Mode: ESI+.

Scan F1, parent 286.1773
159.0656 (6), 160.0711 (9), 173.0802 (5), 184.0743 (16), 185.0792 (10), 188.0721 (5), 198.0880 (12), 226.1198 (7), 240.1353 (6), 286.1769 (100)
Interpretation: Neutral losses: C2H6O to 240.1353. Retention time: 315 s.

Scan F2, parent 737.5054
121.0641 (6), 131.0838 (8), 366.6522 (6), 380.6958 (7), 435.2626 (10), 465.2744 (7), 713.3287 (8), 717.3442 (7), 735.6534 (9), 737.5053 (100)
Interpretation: Best ion formula, uncertain: C36H74NaO13+. This ion alone may not settle the call. Retention time: 334 s.

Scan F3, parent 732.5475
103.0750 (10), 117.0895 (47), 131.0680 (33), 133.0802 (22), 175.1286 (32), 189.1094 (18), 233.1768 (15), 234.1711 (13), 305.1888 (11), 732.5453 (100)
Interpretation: Best ion formula, uncertain: C36H78NO13+. This scan alone may not settle the call. Retention time: 336 s.

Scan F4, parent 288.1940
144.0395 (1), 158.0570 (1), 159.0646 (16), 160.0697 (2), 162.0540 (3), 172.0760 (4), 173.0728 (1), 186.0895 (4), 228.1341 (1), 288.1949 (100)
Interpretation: Composition C18H26NO2+; not identified further. This scan alone may not settle the call. Retention time: 324 s.

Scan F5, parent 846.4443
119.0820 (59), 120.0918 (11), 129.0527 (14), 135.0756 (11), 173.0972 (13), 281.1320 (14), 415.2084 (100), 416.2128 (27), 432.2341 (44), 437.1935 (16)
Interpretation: Best ion formula, uncertain: C48H64NO12+. This ion alone may not settle the call. Confidence 0.71. Retention time: 316 s.
Peak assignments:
- 437.1935 C26H29O6+
- 432.2341 C21H36O9+•
- 415.2084 C24H31O6+
- 281.1320 C22H17+

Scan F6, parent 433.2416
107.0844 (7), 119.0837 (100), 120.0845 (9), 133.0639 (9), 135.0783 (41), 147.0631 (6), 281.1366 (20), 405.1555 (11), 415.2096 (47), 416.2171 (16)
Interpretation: Candidate ion formulas, none certain: C20H34N4NaO5+ 0.14. Retention time: 315 s.

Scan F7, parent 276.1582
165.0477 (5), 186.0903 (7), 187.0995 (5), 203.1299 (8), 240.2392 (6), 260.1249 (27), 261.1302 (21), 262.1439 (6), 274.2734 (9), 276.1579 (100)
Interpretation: Best ion formula, uncertain: C16H22NO3+. This scan alone may not settle the call. Retention time: 341 s.

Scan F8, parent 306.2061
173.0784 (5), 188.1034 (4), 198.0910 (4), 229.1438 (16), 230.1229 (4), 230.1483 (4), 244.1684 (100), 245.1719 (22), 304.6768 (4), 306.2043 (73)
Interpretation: Likely formula C18H27NO3 ([M+H]+, ion C18H28NO3+). This scan alone may not settle the call. Confidence 0.86. Retention time: 340 s.
Peak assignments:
- 306.2043 precursor
- 244.1684 C16H22NO+ loss of C2H6O2
Chance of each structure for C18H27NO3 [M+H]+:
- Droxypropine, CCC(=O)C1(c2ccccc2)CCN(CCOCCO)CC1, p=0.31
- other, p=0.69

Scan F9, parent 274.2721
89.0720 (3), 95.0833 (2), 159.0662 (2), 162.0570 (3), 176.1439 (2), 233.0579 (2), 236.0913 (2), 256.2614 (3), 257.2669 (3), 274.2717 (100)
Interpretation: Best ion formula, uncertain: C16H36NO2+. This scan alone may not settle the call. Retention time: 310 s.

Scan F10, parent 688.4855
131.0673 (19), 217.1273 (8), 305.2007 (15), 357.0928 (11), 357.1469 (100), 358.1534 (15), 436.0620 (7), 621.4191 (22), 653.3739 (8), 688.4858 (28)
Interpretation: Best ion formula, uncertain: C33H70NO13+. This scan alone may not settle the call. Retention time: 320 s.

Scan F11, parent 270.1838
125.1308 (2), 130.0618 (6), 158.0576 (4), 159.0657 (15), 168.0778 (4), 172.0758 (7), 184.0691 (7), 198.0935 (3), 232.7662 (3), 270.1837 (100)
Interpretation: Best ion formula, uncertain: C18H24NO+. Retention time: 317 s.

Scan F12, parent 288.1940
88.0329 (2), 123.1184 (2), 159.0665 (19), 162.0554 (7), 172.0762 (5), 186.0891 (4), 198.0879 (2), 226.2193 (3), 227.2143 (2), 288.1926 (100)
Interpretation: Candidate ion formulas, none certain: C18H26NO2+ 0.22. Retention time: 324 s.

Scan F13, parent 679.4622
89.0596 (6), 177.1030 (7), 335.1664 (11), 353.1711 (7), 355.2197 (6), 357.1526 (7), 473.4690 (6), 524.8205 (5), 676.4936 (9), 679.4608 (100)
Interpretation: Best ion formula, uncertain: C33H68NaO12+. This ion alone may not settle the call. Retention time: 318 s.

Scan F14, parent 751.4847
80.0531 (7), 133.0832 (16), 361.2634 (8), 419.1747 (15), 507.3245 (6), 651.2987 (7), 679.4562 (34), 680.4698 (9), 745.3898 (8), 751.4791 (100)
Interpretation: Unknown. Retention time: 336 s.

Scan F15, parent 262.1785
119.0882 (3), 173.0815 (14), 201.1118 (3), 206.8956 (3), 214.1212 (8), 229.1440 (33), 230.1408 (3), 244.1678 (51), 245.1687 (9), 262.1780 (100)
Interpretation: Best ion formula, uncertain: C16H24NO2+. This scan alone may not settle the call. Confidence 0.83. Retention time: 337 s.
Peak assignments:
- 262.1780 precursor
- 244.1678 C16H22NO+ loss of H2O
- 214.1212 C14H16NO+ loss of C2H8O

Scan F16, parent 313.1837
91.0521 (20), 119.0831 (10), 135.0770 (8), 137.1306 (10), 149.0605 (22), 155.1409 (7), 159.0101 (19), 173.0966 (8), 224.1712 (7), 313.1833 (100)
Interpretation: Best ion formula, uncertain: C17H29O3S+. This scan alone may not settle the call. Retention time: 327 s.

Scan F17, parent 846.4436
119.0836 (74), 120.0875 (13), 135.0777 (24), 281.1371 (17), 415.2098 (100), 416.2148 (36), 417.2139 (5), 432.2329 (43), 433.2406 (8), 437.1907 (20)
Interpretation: Best ion formula, uncertain: C48H64NO12+. This ion alone may not settle the call. Confidence 0.74. Retention time: 314 s.
Peak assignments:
- 437.1907 C33H25O+
- 433.2406 C21H37O9+
- 432.2329 C31H30NO+
- 415.2098 C24H31O6+
- 281.1371 C15H21O5+

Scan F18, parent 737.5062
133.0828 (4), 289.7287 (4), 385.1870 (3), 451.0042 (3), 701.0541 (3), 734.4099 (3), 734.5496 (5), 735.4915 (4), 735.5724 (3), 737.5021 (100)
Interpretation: Best ion formula, uncertain: C36H74NaO13+. This ion alone may not settle the call. Retention time: 335 s.

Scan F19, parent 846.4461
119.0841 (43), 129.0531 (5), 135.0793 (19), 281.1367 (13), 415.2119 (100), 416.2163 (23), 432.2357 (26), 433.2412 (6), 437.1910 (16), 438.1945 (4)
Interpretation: Best ion formula, uncertain: C48H64NO12+. This ion alone may not settle the call. Confidence 0.69. Retention time: 313 s.
Peak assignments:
- 437.1910 C33H25O+
- 432.2357 C24H34NO6+
- 415.2119 C24H31O6+
- 281.1367 C15H21O5+
- 135.0793 C9H11O+

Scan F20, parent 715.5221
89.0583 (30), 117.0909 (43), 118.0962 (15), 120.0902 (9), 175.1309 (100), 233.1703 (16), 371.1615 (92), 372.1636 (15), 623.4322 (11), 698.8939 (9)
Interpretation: Best ion formula, uncertain: C36H75O13+. Retention time: 336 s.

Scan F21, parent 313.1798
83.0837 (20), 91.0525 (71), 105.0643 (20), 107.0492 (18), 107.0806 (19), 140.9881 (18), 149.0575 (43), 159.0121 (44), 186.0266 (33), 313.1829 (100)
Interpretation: By mass alone: 107.0806 C3H11N2O2+, 107.0492 C7H7O+. Retention time: 326 s.

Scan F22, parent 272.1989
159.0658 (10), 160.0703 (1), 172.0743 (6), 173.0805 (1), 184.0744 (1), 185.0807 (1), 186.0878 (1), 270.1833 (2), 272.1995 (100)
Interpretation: Best ion formula, uncertain: C18H26NO+. This scan alone may not settle the call. Retention time: 327 s.

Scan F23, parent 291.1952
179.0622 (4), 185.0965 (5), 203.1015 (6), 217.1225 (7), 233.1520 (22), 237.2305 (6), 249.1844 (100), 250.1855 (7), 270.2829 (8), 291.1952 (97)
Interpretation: Composition C18H27O3+; not identified further. This scan alone may not settle the call. Confidence 0.98. Retention time: 341 s.
Peak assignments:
- 291.1952 precursor
- 249.1844 C16H25O2+ loss of C2H2O
- 233.1520 C15H21O2+ loss of C3H6O
- 217.1225 C14H17O2+ loss of C4H10O
Chance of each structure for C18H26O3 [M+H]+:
- Octinoxate, CCCCC(CC)COC(=O)C=Cc1ccc(OC)cc1, p=0.23
- COc1cc(C)c(OC(C)=O)c2c1C(C)CCC2C(C)C, p=0.03
- other, p=0.74

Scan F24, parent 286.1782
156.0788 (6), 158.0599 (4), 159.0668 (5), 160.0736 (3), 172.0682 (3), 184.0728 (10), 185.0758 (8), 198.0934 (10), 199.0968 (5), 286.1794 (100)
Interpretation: Not annotated. Retention time: 316 s.

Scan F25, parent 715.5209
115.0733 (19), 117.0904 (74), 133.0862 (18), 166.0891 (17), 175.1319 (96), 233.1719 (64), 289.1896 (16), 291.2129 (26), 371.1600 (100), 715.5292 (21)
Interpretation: Best ion formula, uncertain: C36H75O13+. This scan alone may not settle the call. Much of the strong signal is not assigned to this ion. Retention time: 337 s.

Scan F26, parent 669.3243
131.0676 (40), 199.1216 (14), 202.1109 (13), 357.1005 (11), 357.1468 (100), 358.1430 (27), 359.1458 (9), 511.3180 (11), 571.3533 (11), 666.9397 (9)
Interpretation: Best ion formula, uncertain: C35H50NaO11+. This ion alone may not settle the call. Retention time: 319 s.

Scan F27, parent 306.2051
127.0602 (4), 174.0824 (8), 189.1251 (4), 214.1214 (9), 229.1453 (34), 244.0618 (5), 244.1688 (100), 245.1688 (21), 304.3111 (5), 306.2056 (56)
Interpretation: Likely formula C18H27NO3 ([M+H]+, ion C18H28NO3+). This scan alone may not settle the call. Confidence 0.86. Retention time: 340 s.
Peak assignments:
- 306.2056 precursor
- 244.1688 C16H22NO+ loss of C2H6O2
- 229.1453 C15H19NO+•
Chance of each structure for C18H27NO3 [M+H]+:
- Droxypropine, CCC(=O)C1(c2ccccc2)CCN(CCOCCO)CC1, p=0.31
- other, p=0.69

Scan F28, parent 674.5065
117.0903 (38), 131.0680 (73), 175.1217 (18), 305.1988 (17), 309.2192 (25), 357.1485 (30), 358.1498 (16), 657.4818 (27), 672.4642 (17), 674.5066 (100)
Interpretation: Composition C33H72NO12+; not identified further. This scan alone may not settle the call. Retention time: 320 s.

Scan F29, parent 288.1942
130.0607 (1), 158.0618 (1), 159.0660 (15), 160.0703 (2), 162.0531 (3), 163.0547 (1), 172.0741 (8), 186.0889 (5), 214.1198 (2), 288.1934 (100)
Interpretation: Composition C18H26NO2+; not identified further. This scan alone may not settle the call. Retention time: 325 s.

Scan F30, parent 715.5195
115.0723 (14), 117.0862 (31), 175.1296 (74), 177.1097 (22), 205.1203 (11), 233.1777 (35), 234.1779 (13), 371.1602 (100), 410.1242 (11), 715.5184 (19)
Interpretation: Composition C36H75O13+; not identified further. This scan alone may not settle the call. Much of the strong signal is not assigned to this ion. Retention time: 335 s.

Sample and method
Species: Homo sapiens
Mass spectrometer: maXis
Study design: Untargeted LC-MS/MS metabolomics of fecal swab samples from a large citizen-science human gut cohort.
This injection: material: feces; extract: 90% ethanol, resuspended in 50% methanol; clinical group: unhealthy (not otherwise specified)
Data set: AmericanGut3K dataset
MassIVE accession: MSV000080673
